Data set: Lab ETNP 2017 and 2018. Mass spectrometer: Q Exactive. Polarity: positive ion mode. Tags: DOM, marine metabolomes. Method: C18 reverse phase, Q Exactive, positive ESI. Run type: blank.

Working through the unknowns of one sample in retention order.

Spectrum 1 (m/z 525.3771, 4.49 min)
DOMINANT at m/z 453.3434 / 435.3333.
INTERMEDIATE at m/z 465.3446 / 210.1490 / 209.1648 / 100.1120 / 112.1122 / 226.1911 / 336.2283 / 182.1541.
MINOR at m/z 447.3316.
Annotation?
Small ions: 112.1122 C7H14N+, 100.1120 C6H14N+. Formula: undetermined. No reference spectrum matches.

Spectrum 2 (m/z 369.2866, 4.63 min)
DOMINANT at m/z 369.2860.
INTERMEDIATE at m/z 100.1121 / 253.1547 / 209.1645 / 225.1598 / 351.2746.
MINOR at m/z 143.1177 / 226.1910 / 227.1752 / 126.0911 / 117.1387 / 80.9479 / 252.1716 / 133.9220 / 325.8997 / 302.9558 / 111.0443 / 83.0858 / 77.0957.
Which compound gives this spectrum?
Candidate ion formulas, none certain: C19H37N4O3+ 0.86. The first would be C19H36N4O3 as [M+H]+. Under C19H37N4O3+: main product ions: 351.2746 C19H35N4O2+, 253.1547 C13H21N2O3+, 252.1716 C13H22N3O2+, 227.1752 C12H23N2O2+, 226.1910 C12H24N3O+, 225.1598 C12H21N2O2+, 209.1645 C12H21N2O+, 143.1177 C7H15N2O+, 126.0911 C7H12NO+, 117.1387 C6H17N2+, 100.1121 C6H14N+. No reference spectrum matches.

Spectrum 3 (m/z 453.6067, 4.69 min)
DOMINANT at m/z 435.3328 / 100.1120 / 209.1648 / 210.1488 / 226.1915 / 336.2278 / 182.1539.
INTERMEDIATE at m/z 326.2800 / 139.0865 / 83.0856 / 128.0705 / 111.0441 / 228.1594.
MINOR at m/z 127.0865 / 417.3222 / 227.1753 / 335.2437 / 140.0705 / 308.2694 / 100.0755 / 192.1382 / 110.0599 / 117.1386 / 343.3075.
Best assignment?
Small ions: 111.0441 C6H7O2+, 100.1120 C6H14N+, 83.0856 C6H11+. Formula: undetermined. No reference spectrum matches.

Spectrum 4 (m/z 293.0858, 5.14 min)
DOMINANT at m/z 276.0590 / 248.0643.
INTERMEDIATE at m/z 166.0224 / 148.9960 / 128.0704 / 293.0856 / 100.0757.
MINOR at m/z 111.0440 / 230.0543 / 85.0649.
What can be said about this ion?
Ion C11H22BrN2O2+, likely [M+H]+ of C11H21BrN2O2; structure open. Class: Fatty Acyls. Confidence 0.82.
Chance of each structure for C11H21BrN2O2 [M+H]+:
- NC(=O)CCCCC(=O)NCCCCCBr (in silico) (0.16)
- other (0.84)
Annotated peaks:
- 100.0757: C5H10NO+
- 111.0440: C6H7O2+
- 128.0704: C6H10NO2+
- 148.9960: C5H10Br+
- 166.0224: C5H13BrN+
- 248.0643: C10H19BrNO+ (CH3NO lost)
- 276.0590: C11H19BrNO2+ (NH3 lost)
- 293.0856: C11H22BrN2O2+ (precursor)

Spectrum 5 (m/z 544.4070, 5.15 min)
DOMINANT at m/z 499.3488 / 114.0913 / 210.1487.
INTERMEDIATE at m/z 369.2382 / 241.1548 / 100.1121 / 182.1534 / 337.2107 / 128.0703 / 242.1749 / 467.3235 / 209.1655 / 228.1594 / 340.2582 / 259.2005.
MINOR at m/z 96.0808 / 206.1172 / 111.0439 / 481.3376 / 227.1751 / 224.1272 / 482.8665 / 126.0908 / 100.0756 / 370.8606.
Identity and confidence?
Tentative composition C27H54N5O6+. Confidence 0.65.
Annotated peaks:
- 96.0808: C6H10N+
- 100.1121: C6H14N+
- 111.0439: C6H7O2+
- 114.0913: C6H12NO+
- 128.0703: C6H10NO2+
- 182.1534: C11H20NO+
- 206.1172: C12H16NO2+
- 209.1655: C12H21N2O+
- 210.1487: C12H20NO2+
- 228.1594: C12H22NO3+
- 241.1548: C12H21N2O3+
- 242.1749: C13H24NO3+
- 340.2582: C18H34N3O3+
- 369.2382: C19H33N2O5+
- 467.3235: C24H43N4O5+ (C3H11NO lost)
- 481.3376: C25H45N4O5+ (C2H9NO lost)
- 499.3488: C25H47N4O6+ (C2H7N lost)

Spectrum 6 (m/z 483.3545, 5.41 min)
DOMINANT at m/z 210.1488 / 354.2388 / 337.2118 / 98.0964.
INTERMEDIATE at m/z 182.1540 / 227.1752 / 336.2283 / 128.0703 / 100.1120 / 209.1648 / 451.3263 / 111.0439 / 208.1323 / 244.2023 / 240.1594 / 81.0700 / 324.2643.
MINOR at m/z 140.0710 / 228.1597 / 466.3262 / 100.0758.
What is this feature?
Ion C25H47N4O5+, likely [M+H]+ of C25H46N4O5; structure open. Confidence 0.88.
Annotated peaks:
- 81.0700: C6H9+
- 98.0964: C6H12N+
- 100.1120: C6H14N+
- 111.0439: C6H7O2+
- 128.0703: C6H10NO2+
- 140.0710: C7H10NO2+
- 182.1540: C11H20NO+
- 208.1323: C12H18NO2+
- 209.1648: C12H21N2O+
- 210.1488: C12H20NO2+
- 227.1752: C12H23N2O2+
- 228.1597: C12H22NO3+
- 240.1594: C13H22NO3+
- 244.2023: C12H26N3O2+
- 324.2643: C18H34N3O2+
- 336.2283: C18H30N3O3+
- 337.2118: C18H29N2O4+
- 354.2388: C18H32N3O4+
- 451.3263: C24H43N4O4+ (CH4O lost)

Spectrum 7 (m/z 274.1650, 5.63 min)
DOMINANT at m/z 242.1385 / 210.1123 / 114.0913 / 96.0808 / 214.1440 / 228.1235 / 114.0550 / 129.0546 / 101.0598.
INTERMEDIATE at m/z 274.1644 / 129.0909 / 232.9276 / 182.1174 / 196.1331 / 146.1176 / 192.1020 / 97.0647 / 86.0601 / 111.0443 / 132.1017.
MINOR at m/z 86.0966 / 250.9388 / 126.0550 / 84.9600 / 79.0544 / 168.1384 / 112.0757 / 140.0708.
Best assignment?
[M+H]+ of C13H23NO5; a weak lead is 6-[(6-methoxy-6-oxohexyl)amino]-6-oxohexanoic acid, COC(=O)CCCCCNC(=O)CCCCC(=O)O or something close to it. Class: Fatty Acyls. Confidence 0.52.
Chance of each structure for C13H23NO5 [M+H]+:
- COC(=O)CCCCCNC(=O)CCCC(=O)OC (in silico) (0.11)
- 6-[(6-methoxy-6-oxohexyl)amino]-6-oxohexanoic acid, COC(=O)CCCCCNC(=O)CCCCC(=O)O (0.04)
- other (0.85)
Annotated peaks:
- 86.0601: C4H8NO+
- 86.0966: C5H12N+
- 96.0808: C6H10N+
- 97.0647: C6H9O+
- 101.0598: C5H9O2+
- 111.0443: C6H7O2+
- 114.0550: C5H8NO2+
- 114.0913: C6H12NO+
- 126.0550: C6H8NO2+
- 129.0546: C6H9O3+
- 129.0909: C7H13O2+
- 132.1017: C6H14NO2+
- 146.1176: C7H16NO2+
- 182.1174: C10H16NO2+ (C3H8O3 lost)
- 192.1020: C11H14NO2+ (C2H10O3 lost)
- 196.1331: C11H18NO2+ (C2H6O3 lost)
- 210.1123: C11H16NO3+ (C2H8O2 lost)
- 214.1440: C11H20NO3+ (C2H4O2 lost)
- 228.1235: C11H18NO4+ (C2H6O lost)
- 242.1385: C12H20NO4+ (CH4O lost)
- 274.1644: C13H24NO5+ (precursor)

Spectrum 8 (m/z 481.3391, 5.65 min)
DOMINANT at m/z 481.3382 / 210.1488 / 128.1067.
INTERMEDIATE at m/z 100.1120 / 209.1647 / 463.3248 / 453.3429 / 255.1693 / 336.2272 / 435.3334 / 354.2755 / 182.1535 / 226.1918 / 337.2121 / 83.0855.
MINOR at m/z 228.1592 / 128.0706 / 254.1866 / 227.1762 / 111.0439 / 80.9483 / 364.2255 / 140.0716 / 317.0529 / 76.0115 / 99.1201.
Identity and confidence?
Neutral losses: CO to 453.3429, CH2O2 to 435.3334. Candidate ion formulas, none certain: C25H45N4O5+ 0.77. The first would be C25H44N4O5 as [M+H]+. Under C25H45N4O5+: peaks explained: 453.3429 C24H45N4O4+, 435.3334 C24H43N4O3+, 354.2755 C19H36N3O3+, 337.2121 C18H29N2O4+, 336.2272 C18H30N3O3+, 255.1693 C13H23N2O3+, 254.1866 C13H24N3O2+, 228.1592 C12H22NO3+, 227.1762 C12H23N2O2+, 226.1918 C12H24N3O+, 210.1488 C12H20NO2+, 209.1647 C12H21N2O+, 182.1535 C11H20NO+, 128.1067 C7H14NO+, 128.0706 C6H10NO2+, 111.0439 C6H7O2+, 100.1120 C6H14N+, 83.0855 C6H11+. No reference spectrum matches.
